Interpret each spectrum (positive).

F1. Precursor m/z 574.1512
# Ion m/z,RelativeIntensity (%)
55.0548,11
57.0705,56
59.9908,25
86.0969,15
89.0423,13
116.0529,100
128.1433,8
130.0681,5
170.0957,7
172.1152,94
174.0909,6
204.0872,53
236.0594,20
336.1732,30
Fragments with one fitting formula: 128.1433 C8H18N+, 86.0969 C5H12N+, 57.0705 C4H9+, 55.0548 C4H7+. Formula candidates: C31H28NO8S+ (100% of fragment height). RT = 36.1 min

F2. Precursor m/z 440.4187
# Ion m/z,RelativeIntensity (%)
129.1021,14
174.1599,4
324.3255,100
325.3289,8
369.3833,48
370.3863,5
Formula candidates: C26H54N3O2+ (83% of fragment height). The first would be C26H53N3O2 as [M+H]+. Under C26H54N3O2+: main product ions: 369.3833 C23H49N2O+, 324.3255 C21H42NO+, 129.1021 C6H13N2O+. RT = 36.1 min

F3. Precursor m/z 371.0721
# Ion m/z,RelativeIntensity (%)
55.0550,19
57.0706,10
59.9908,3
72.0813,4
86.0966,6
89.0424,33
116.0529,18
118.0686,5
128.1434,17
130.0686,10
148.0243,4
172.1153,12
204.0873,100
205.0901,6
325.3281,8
Fragments with one fitting formula: 128.1434 C8H18N+, 86.0966 C5H12N+, 57.0706 C4H9+, 55.0550 C4H7+. Formula candidates: C15H19N2O5S2+ (95% of fragment height). RT = 36.1 min

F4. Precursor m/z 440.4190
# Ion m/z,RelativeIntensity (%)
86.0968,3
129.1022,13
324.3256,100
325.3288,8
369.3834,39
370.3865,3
Formula candidates: C26H54N3O2+ (84% of fragment height). The first would be C26H53N3O2 as [M+H]+. Under C26H54N3O2+: fragments: 369.3834 C23H49N2O+, 324.3256 C21H42NO+, 129.1022 C6H13N2O+. RT = 36.1 min

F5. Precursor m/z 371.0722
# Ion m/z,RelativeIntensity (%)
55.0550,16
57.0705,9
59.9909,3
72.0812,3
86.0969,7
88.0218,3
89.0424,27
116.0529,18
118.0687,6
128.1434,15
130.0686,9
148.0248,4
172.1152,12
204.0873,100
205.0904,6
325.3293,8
Fragments with one fitting formula: 128.1434 C8H18N+, 86.0969 C5H12N+, 57.0705 C4H9+, 55.0550 C4H7+. Formula candidates: C15H19N2O5S2+ (95% of fragment height). RT = 36.1 min

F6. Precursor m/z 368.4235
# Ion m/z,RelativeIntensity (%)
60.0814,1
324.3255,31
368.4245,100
Tentative composition C25H54N+. RT = 36.1 min

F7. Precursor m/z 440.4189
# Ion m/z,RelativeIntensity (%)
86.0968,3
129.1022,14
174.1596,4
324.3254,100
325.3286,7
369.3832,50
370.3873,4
Formula candidates: C26H54N3O2+ (85% of fragment height). The first would be C26H53N3O2 as [M+H]+. Under C26H54N3O2+: peaks explained: 369.3832 C23H49N2O+, 324.3254 C21H42NO+, 129.1022 C6H13N2O+. RT = 36.1 min

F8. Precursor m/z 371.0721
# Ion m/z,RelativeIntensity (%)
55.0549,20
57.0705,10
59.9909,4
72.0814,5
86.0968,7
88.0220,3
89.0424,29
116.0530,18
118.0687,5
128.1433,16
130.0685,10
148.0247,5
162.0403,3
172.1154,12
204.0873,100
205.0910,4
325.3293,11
Fragments with one fitting formula: 128.1433 C8H18N+, 86.0968 C5H12N+, 57.0705 C4H9+, 55.0549 C4H7+. Formula candidates: C15H19N2O5S2+ (94% of fragment height). RT = 36.1 min

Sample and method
Source given for the study: environmental samples
Material: fracking fluid
Method: carboxylic derivatization
Project: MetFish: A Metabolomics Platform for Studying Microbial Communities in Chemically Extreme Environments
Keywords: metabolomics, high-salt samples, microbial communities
